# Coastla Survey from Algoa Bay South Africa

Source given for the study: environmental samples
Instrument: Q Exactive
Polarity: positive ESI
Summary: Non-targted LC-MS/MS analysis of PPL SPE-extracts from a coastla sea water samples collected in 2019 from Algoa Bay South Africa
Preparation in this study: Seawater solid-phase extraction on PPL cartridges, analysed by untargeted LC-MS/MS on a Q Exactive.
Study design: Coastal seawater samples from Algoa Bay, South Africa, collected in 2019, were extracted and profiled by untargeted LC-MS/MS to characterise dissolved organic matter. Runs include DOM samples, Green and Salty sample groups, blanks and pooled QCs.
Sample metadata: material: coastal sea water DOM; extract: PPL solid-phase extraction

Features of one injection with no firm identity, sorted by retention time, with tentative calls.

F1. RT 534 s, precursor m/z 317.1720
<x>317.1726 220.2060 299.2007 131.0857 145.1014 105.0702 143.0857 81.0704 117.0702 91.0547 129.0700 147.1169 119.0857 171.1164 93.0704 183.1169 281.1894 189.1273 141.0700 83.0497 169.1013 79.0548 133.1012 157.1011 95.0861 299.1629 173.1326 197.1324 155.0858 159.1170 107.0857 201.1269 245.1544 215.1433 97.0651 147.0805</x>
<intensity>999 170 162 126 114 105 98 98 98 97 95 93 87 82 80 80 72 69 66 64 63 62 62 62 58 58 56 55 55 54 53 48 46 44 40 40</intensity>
Ion formula C17H26NaO4+; adduct and structure open. Another ion of the same compound would help confirm this.

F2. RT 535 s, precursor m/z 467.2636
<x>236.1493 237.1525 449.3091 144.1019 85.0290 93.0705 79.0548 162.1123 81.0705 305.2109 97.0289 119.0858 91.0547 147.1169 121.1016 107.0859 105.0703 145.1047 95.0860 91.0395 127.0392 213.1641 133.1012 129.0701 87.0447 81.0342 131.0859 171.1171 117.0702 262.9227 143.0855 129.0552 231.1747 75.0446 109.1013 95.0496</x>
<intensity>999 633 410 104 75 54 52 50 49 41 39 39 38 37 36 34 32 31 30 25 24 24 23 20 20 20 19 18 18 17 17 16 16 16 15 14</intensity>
Ion formula C25H39O8+; adduct and structure open. A better scan would help confirm this. Some main peaks are unassigned, so the spectrum may be mixed.

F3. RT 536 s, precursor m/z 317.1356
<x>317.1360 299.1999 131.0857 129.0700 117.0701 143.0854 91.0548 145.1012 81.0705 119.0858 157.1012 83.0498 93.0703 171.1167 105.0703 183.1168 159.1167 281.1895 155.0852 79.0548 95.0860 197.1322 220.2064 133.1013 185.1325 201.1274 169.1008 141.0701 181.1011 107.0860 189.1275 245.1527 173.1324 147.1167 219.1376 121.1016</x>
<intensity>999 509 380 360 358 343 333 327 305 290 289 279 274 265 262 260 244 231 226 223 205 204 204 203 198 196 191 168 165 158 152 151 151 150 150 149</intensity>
Ion formula C16H22NaO5+; adduct and structure open. Another ion of the same compound would help confirm this.

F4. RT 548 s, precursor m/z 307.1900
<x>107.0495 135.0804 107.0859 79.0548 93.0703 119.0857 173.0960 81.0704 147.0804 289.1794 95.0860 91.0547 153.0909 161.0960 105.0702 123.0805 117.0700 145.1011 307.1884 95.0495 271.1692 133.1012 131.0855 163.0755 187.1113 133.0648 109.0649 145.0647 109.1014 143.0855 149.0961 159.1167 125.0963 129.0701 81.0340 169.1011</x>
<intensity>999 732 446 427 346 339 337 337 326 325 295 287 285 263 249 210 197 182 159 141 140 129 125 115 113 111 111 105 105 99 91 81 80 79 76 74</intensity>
Fragment formulas: 135.0804 C9H11O+, 119.0857 C9H11+, 107.0859 C8H11+, 107.0495 C7H7O+, 93.0703 C7H9+, 79.0548 C6H7+. Tentatively the lipid FA 18:5;O2 (C18H26O4, [M+H]+).

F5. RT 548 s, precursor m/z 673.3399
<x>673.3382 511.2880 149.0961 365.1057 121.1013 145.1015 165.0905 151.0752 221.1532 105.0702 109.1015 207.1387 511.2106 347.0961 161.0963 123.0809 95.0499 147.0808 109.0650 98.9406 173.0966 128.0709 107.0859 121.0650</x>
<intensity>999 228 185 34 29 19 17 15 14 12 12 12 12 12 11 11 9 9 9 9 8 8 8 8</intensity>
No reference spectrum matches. Formula: undetermined. Precursor loses C6H10O5 to 511.2880. Small ions: 149.0961 C10H13O+, 145.1015 C11H13+, 109.1015 C8H13+, 105.0702 C8H9+.

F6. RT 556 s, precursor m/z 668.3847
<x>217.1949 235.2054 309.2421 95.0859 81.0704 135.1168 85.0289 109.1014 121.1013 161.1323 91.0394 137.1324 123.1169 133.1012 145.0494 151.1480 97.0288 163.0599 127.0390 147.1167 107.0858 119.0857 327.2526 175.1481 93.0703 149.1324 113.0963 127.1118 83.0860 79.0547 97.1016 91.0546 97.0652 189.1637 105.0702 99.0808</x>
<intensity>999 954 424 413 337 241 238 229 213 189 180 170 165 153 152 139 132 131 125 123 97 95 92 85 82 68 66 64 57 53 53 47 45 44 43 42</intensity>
Peaks explained: 235.2054 C16H27O+, 217.1949 C16H25+. Best ion formula, uncertain: C31H58NO14+.

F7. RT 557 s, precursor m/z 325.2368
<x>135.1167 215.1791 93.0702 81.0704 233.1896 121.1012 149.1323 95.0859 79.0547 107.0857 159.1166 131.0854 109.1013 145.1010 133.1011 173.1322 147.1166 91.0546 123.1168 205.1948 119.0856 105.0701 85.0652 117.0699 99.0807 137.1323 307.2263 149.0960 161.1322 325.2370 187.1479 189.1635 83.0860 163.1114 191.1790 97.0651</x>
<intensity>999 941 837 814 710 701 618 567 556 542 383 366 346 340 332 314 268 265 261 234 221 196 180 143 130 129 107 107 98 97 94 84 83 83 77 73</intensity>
Fragments: 233.1896 C16H25O+, 215.1791 C16H23+, 149.1323 C11H17+, 135.1167 C10H15+, 93.0702 C7H9+, 81.0704 C6H9+. Likely the lipid MG 16:3 (C19H32O4, [M+H]+).

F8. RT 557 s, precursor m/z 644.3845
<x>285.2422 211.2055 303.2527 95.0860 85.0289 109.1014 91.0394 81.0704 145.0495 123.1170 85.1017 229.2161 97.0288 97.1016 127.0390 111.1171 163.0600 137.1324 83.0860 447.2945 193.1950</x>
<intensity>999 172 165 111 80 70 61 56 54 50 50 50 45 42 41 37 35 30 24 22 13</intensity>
Peaks explained: 303.2527 C17H35O4+, 285.2422 C17H33O3+, 211.2055 C14H27O+, 109.1014 C8H13+, 95.0860 C7H11+, 85.0289 C4H5O2+. Best ion formula, uncertain: C29H58NO14+.

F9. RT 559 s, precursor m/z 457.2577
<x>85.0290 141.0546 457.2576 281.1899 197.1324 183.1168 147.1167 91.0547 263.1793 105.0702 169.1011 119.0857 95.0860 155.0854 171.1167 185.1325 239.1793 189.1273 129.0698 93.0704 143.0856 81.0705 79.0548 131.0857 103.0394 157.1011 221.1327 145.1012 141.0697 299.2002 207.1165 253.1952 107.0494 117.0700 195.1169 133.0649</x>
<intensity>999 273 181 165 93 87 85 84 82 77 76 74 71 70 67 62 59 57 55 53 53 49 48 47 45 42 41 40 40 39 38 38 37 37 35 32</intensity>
Fragments: 281.1899 C20H25O+, 197.1324 C15H17+, 141.0546 C7H9O3+, 85.0290 C4H5O2+. Best ion formula, uncertain: C27H37O6+.

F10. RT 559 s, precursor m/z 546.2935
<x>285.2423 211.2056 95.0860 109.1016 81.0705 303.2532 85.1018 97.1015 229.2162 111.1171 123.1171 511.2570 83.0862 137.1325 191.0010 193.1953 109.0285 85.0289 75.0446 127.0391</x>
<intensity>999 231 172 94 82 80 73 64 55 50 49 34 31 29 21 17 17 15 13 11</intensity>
Fragment formulas: 285.2423 C17H33O3+, 211.2056 C14H27O+, 95.0860 C7H11+. Tentatively the lipid SQMG 14:0 (C23H44O11S, [M+NH4]+).

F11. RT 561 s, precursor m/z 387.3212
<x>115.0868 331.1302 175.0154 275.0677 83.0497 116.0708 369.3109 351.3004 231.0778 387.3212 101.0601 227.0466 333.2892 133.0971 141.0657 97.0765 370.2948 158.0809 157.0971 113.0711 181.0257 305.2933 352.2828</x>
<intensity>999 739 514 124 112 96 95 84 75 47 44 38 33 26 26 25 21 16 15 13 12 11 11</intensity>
Fragment formulas: 369.3109 C21H41N2O3+, 116.0708 C5H10NO2+, 115.0868 C5H11N2O+, 83.0497 C5H7O+. Tentatively 3-hydroxyhexadecanoyl ornithine, CCCCCCCCCCCCCC(O)CC(=O)NC(CCCN)C(=O)O or a related isomer (C21H42N2O4, [M+H]+).

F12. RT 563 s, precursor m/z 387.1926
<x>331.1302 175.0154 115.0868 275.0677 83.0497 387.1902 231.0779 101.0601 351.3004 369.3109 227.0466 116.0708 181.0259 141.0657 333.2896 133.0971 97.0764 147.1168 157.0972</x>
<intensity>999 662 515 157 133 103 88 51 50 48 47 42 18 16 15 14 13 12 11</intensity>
Best ion formula, uncertain: C21H27N2O5+. A better scan would help confirm this.

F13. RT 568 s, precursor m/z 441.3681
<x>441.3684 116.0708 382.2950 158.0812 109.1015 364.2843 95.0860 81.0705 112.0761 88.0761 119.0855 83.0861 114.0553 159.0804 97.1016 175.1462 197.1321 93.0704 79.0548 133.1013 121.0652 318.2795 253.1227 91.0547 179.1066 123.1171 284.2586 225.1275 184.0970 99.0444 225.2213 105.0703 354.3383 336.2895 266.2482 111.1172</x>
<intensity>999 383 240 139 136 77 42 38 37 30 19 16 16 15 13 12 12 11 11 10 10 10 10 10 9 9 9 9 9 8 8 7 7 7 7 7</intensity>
Best ion formula, uncertain: C25H49N2O4+.

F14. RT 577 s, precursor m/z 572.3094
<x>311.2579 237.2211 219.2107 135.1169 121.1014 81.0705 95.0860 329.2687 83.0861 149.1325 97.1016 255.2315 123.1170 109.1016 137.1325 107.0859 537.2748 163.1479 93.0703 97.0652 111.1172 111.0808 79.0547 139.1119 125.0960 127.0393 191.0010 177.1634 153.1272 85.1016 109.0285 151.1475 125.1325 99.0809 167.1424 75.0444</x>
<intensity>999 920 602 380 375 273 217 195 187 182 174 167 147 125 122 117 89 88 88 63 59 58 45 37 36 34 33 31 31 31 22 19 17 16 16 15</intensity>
Likely the lipid SQMG 16:1 (C25H46O11S, [M+NH4]+).

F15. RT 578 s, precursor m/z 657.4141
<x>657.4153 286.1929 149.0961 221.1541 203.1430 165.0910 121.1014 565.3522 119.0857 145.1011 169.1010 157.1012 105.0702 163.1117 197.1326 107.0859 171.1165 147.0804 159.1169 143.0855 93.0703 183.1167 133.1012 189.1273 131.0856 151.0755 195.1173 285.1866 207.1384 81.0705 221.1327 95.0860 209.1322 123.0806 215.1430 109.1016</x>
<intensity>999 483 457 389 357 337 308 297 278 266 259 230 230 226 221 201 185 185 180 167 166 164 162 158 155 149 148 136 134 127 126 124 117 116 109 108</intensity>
Peaks explained: 221.1541 C14H21O2+, 203.1430 C14H19O+, 149.0961 C10H13O+. Likely formula C42H56O6 ([M+H]+, ion C42H57O6+). Likely class: Prenol lipids.
